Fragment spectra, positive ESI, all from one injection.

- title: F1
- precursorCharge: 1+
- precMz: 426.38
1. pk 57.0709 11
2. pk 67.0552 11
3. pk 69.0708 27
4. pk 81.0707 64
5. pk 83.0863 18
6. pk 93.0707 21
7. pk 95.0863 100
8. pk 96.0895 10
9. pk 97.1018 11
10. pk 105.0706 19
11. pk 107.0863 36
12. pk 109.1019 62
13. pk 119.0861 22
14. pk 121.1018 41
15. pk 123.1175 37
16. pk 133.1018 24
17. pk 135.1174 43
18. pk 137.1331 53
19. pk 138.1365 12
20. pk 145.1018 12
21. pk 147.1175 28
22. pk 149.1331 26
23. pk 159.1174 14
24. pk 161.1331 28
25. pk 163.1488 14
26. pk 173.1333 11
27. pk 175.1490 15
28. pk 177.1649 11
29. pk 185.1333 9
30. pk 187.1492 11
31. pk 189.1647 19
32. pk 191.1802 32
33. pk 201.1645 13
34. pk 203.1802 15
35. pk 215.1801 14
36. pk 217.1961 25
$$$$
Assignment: Small ions: 137.1331 C10H17+, 119.0861 C9H11+, 109.1019 C8H13+, 107.0863 C8H11+, 105.0706 C8H9+, 97.1018 C7H13+, 95.0863 C7H11+, 93.0707 C7H9+, 83.0863 C6H11+, 81.0707 C6H9+, 69.0708 C5H9+. RT = 439 s

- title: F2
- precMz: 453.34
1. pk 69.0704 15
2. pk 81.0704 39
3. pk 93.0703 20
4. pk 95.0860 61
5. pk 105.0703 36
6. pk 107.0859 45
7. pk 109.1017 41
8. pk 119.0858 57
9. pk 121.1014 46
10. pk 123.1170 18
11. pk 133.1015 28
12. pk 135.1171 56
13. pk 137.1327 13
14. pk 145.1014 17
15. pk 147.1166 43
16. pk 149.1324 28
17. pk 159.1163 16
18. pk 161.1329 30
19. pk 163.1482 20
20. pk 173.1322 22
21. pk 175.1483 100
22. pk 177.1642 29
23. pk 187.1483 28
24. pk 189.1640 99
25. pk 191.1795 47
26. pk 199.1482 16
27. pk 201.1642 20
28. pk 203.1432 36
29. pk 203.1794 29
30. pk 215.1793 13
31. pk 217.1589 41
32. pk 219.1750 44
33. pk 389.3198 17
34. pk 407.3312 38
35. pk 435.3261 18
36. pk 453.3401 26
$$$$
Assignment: Small ions: 137.1327 C10H17+, 119.0858 C9H11+, 109.1017 C8H13+, 107.0859 C8H11+, 105.0703 C8H9+, 95.0860 C7H11+, 93.0703 C7H9+, 81.0704 C6H9+, 69.0704 C5H9+. RT = 439 s

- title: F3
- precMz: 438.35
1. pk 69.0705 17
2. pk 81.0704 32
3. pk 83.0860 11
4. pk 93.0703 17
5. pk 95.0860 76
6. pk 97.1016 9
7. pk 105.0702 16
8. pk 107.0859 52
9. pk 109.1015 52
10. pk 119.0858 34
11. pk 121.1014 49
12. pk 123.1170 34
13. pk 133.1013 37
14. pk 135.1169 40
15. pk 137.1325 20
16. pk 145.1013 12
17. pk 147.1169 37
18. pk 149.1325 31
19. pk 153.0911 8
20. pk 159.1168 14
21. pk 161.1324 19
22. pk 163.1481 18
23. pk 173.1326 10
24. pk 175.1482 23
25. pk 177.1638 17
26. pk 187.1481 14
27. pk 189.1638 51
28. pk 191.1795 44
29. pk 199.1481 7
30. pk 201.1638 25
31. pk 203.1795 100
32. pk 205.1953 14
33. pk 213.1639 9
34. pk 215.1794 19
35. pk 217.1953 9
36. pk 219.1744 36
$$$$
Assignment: Small ions: 137.1325 C10H17+, 119.0858 C9H11+, 109.1015 C8H13+, 107.0859 C8H11+, 105.0702 C8H9+, 97.1016 C7H13+, 95.0860 C7H11+, 93.0703 C7H9+, 83.0860 C6H11+, 81.0704 C6H9+, 69.0705 C5H9+. RT = 436 s

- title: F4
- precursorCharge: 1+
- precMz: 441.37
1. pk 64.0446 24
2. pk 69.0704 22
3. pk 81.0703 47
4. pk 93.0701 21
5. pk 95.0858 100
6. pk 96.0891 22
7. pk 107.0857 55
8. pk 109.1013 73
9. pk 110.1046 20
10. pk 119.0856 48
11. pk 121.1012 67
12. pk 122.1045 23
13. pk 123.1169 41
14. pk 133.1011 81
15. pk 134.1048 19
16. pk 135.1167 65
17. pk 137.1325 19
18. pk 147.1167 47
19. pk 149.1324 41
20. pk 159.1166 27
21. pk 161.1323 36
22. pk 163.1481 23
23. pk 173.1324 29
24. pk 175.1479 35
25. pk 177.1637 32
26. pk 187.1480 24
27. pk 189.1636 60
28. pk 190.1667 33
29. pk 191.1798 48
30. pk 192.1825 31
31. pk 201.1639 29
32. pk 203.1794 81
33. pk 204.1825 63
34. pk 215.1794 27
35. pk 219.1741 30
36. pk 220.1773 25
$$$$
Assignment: Small ions: 137.1325 C10H17+, 119.0856 C9H11+, 109.1013 C8H13+, 107.0857 C8H11+, 95.0858 C7H11+, 93.0701 C7H9+, 81.0703 C6H9+, 69.0704 C5H9+. RT = 438 s

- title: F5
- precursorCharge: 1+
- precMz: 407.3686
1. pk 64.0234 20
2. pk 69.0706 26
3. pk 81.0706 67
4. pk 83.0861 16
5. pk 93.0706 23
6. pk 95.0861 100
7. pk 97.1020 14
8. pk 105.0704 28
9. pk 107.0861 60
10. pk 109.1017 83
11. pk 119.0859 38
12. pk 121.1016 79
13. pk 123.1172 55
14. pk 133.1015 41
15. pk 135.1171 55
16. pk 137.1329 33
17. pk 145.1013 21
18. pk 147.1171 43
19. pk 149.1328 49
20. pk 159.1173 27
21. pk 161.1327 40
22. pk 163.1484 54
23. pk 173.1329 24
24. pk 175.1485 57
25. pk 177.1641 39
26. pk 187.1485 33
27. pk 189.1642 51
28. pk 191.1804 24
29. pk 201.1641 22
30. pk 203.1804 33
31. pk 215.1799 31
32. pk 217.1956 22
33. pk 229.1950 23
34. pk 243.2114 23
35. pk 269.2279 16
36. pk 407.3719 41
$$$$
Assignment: Small ions: 137.1329 C10H17+, 119.0859 C9H11+, 109.1017 C8H13+, 107.0861 C8H11+, 105.0704 C8H9+, 97.1020 C7H13+, 95.0861 C7H11+, 93.0706 C7H9+, 83.0861 C6H11+, 81.0706 C6H9+, 69.0706 C5H9+. RT = 440 s

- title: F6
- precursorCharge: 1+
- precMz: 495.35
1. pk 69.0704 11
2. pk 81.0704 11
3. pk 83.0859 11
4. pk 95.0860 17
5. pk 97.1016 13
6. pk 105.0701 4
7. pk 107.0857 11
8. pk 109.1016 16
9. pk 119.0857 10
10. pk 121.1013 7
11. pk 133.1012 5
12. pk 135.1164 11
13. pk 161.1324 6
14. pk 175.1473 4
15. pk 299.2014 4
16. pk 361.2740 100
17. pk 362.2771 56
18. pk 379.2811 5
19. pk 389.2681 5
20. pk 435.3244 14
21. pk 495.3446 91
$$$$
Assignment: Small ions: 119.0857 C9H11+, 109.1016 C8H13+, 107.0857 C8H11+, 97.1016 C7H13+, 95.0860 C7H11+, 83.0859 C6H11+, 81.0704 C6H9+, 69.0704 C5H9+. RT = 434 s

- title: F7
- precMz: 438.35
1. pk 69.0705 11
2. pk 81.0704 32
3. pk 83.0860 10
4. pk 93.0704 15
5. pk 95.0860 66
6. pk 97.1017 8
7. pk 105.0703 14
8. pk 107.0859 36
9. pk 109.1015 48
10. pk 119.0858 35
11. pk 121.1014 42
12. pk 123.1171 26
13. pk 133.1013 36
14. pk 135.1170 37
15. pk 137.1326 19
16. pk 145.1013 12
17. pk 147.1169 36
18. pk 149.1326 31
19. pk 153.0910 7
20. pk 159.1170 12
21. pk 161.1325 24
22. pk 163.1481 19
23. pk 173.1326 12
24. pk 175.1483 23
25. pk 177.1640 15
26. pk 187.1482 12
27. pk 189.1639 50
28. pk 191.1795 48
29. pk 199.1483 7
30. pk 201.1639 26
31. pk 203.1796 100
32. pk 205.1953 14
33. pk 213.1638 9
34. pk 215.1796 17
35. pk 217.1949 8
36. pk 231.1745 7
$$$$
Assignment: Small ions: 137.1326 C10H17+, 119.0858 C9H11+, 109.1015 C8H13+, 107.0859 C8H11+, 105.0703 C8H9+, 97.1017 C7H13+, 95.0860 C7H11+, 93.0704 C7H9+, 83.0860 C6H11+, 81.0704 C6H9+, 69.0705 C5H9+. RT = 441 s

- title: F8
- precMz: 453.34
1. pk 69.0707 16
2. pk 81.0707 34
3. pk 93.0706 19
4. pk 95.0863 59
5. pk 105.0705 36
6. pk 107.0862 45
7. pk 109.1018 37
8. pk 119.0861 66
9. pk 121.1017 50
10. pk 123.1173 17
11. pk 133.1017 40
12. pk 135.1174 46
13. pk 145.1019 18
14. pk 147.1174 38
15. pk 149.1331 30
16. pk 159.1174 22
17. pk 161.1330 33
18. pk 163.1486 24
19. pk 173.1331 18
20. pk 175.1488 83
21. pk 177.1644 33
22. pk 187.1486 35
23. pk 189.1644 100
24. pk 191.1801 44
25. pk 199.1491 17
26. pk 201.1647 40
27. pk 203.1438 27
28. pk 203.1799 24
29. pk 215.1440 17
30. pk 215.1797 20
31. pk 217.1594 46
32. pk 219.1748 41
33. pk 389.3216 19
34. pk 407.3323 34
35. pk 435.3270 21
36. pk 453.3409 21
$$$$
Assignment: Small ions: 119.0861 C9H11+, 109.1018 C8H13+, 107.0862 C8H11+, 105.0705 C8H9+, 95.0863 C7H11+, 93.0706 C7H9+, 81.0707 C6H9+, 69.0707 C5H9+. RT = 435 s

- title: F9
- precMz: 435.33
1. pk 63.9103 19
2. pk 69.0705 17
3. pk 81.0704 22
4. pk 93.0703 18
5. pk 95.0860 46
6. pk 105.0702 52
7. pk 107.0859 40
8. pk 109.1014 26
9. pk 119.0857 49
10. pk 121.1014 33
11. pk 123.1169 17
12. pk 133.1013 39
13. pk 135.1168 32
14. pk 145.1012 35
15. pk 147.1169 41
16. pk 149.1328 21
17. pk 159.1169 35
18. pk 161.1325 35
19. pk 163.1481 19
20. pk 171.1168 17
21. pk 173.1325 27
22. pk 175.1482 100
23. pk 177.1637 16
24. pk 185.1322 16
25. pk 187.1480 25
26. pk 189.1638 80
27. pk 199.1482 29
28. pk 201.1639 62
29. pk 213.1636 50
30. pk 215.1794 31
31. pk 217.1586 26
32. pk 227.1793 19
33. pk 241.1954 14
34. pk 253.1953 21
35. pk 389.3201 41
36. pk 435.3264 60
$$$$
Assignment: Small ions: 171.1168 C13H15+, 119.0857 C9H11+, 109.1014 C8H13+, 107.0859 C8H11+, 105.0702 C8H9+, 95.0860 C7H11+, 93.0703 C7H9+, 81.0704 C6H9+, 69.0705 C5H9+. RT = 437 s

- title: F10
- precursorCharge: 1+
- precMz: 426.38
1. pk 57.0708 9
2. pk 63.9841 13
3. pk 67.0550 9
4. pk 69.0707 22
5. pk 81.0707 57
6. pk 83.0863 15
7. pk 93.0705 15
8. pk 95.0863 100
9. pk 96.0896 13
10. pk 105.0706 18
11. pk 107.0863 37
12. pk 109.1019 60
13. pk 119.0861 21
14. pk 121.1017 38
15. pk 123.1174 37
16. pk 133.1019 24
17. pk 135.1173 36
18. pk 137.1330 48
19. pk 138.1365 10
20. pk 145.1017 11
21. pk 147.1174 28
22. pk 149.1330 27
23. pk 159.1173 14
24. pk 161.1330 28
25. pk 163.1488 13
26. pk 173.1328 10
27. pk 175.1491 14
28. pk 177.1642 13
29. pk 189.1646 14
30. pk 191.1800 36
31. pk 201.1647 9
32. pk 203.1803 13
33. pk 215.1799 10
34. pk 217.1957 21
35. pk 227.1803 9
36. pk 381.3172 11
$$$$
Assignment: Small ions: 137.1330 C10H17+, 119.0861 C9H11+, 109.1019 C8H13+, 107.0863 C8H11+, 105.0706 C8H9+, 95.0863 C7H11+, 93.0705 C7H9+, 83.0863 C6H11+, 81.0707 C6H9+, 69.0707 C5H9+, 67.0550 C5H7+, 57.0708 C4H9+. RT = 435 s

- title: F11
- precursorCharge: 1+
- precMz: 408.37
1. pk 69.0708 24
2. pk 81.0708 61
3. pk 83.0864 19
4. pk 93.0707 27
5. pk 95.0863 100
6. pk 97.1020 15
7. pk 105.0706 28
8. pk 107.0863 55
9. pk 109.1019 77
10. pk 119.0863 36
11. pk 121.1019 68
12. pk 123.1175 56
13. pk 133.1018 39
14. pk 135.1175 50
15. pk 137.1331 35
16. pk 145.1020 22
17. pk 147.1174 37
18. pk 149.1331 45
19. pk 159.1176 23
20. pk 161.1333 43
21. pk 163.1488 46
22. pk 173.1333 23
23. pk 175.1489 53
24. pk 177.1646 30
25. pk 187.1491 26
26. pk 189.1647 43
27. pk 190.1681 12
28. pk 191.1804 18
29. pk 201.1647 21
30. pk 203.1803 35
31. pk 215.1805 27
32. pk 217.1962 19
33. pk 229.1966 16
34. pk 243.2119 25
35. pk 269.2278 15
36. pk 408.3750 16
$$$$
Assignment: Tentative composition C30H47+. What was isolated is the M+1 isotope of that ion. (p = 0.71). RT = 440 s

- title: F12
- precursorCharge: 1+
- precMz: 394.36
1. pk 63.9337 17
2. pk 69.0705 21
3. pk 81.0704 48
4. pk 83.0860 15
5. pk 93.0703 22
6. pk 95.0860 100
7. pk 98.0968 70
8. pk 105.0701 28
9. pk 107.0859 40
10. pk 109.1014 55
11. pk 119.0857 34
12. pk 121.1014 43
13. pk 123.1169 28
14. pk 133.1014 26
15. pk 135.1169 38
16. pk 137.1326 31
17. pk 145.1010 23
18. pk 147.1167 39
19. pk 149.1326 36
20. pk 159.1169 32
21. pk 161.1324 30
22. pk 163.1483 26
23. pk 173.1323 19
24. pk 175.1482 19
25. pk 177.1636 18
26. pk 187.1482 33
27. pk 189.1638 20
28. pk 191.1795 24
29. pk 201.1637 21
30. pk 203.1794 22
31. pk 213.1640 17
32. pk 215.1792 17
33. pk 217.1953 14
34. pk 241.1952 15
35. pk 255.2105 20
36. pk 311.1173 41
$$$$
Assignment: Small ions: 137.1326 C10H17+, 119.0857 C9H11+, 109.1014 C8H13+, 107.0859 C8H11+, 105.0701 C8H9+, 98.0968 C6H12N+, 95.0860 C7H11+, 93.0703 C7H9+, 83.0860 C6H11+, 81.0704 C6H9+, 69.0705 C5H9+. RT = 435 s

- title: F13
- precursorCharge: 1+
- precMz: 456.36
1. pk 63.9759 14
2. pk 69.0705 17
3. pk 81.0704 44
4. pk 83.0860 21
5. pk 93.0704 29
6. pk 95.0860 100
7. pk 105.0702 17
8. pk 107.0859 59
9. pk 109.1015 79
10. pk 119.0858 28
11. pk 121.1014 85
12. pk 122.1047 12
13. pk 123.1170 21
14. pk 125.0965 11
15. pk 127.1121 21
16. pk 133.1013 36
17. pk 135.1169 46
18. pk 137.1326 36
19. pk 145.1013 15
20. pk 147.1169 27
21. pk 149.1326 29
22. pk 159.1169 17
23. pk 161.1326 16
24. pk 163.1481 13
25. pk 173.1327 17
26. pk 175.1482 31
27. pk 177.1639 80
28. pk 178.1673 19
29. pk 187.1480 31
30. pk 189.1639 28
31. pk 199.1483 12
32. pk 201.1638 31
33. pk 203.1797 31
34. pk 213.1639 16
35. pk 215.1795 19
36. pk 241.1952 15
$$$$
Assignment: Small ions: 137.1326 C10H17+, 127.1121 C8H15O+, 125.0965 C8H13O+, 119.0858 C9H11+, 109.1015 C8H13+, 107.0859 C8H11+, 105.0702 C8H9+, 95.0860 C7H11+, 93.0704 C7H9+, 83.0860 C6H11+, 81.0704 C6H9+, 69.0705 C5H9+. RT = 436 s

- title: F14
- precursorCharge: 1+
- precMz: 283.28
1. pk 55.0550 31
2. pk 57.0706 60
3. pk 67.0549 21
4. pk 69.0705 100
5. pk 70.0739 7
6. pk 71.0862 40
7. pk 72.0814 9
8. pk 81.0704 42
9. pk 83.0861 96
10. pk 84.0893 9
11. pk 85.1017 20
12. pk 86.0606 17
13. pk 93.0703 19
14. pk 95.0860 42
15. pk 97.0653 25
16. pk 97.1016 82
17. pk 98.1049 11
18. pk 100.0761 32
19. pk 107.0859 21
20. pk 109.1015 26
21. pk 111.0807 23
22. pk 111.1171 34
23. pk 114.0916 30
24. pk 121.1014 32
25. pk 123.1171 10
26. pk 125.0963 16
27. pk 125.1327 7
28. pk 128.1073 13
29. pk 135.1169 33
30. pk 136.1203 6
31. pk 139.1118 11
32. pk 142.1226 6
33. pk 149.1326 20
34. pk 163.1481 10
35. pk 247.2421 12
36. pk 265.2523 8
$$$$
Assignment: Small ions: 83.0861 C6H11+, 81.0704 C6H9+, 72.0814 C4H10N+, 71.0862 C5H11+, 69.0705 C5H9+, 67.0549 C5H7+, 57.0706 C4H9+, 55.0550 C4H7+. RT = 436 s

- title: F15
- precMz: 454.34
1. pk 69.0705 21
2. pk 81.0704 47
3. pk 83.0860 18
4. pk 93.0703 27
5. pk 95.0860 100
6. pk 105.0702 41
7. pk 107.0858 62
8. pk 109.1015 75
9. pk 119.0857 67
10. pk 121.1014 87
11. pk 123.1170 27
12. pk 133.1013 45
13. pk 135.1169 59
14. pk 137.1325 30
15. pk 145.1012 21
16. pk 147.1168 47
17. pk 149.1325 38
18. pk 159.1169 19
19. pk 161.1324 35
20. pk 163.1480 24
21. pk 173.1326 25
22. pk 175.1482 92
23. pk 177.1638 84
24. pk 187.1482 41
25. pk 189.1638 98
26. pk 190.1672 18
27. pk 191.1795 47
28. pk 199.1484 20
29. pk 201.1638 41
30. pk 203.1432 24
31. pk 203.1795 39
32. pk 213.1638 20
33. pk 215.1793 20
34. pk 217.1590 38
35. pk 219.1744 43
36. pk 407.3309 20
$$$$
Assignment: Tentative composition C30H45O3+. What was isolated is the M+1 isotope of that ion. (p = 0.86). RT = 436 s

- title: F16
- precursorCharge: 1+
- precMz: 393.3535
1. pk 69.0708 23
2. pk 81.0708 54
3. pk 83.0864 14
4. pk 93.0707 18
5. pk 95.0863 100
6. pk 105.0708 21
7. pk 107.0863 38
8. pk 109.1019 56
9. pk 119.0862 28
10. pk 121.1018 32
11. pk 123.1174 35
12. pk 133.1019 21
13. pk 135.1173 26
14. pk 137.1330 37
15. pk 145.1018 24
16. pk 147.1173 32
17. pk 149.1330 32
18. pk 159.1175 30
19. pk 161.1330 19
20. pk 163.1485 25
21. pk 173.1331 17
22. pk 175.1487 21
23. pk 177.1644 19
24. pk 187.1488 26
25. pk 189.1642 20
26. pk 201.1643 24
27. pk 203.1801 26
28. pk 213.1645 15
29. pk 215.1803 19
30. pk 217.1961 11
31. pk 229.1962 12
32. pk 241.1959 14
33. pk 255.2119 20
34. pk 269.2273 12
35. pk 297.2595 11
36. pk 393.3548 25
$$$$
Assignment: Small ions: 137.1330 C10H17+, 119.0862 C9H11+, 109.1019 C8H13+, 107.0863 C8H11+, 105.0708 C8H9+, 95.0863 C7H11+, 93.0707 C7H9+, 83.0864 C6H11+, 81.0708 C6H9+, 69.0708 C5H9+. RT = 439 s

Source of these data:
Sample origin: Euphorbiaceae
MS platform: Q-Exactive Plus
Preparation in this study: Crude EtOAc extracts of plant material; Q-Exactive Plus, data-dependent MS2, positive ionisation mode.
Method: Q-Exactive Plus, ddMS2, positive mode
Material: plant crude extract
Extract: ethyl acetate
Setting: New Caledonia
Data set: New Caledonian Euphorbiaceae part1
